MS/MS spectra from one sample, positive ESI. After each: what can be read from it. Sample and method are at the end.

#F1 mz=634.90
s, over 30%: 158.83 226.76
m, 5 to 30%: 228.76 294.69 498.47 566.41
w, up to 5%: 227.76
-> Likely inorganic or metal-containing ion. Estimated probability 0.65. Retention 20.2 min.

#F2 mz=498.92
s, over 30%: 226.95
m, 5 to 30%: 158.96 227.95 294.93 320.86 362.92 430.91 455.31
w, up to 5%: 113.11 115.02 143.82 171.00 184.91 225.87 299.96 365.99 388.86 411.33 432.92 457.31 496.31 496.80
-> Likely inorganic or metal-containing ion. Estimated probability 0.65. Retention 20.0 min.

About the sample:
Study organism: Microbial and fungal isolates from lichen
MS platform: maXis
Study design: Microbial isolates (bacteria, fungi, cyanobacteria) were cultured from a Peltigera hymenina lichen on different agar media and extracted for LC-MS/MS. The data were co-networked with lichen scrape spectra to assign molecules to producer microbes.
Dataset: Lichen isolates
Repository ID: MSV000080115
